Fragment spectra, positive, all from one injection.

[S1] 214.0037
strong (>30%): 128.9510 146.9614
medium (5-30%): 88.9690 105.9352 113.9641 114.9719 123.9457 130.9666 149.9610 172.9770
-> Likely inorganic or metal-containing ion. Retention 26 s.

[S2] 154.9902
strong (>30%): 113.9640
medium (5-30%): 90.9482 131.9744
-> Likely inorganic or metal-containing ion. Retention 35 s.

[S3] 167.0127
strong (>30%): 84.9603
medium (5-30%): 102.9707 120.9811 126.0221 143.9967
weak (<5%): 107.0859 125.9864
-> Likely inorganic or metal-containing ion. Retention 31 s.

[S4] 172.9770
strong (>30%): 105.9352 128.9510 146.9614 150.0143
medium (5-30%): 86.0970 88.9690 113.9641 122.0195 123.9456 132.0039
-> Likely inorganic or metal-containing ion. Retention 29 s.

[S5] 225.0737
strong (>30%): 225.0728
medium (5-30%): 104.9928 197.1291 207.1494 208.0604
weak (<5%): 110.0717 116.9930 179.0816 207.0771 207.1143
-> Ion formula probably C9H14NaO5+. Another ion of the same compound would help confirm this. Retention 21 s.

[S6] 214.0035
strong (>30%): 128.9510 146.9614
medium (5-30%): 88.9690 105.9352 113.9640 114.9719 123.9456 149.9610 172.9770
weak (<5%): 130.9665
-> Likely inorganic or metal-containing ion. Retention 32 s.

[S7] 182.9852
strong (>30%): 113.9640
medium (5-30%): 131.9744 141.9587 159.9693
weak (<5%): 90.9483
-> Likely inorganic or metal-containing ion. Retention 28 s.

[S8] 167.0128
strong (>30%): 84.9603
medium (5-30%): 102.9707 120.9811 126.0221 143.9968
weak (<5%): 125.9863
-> Likely inorganic or metal-containing ion. Retention 36 s.

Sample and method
Species: Mus musculus
Acquired on: Q Exactive
Preparation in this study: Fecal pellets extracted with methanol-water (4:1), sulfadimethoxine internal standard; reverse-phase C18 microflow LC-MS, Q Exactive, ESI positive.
This injection: material: feces; extract: methanol-water (4:1); method: C18 reverse phase, ESI positive, Q Exactive, microflow; health: healthy; time: day 68; treatment: iron-supplemented diet (0.6% Fe)
Dataset: 09182020 Mouse diet study microflow
Keywords: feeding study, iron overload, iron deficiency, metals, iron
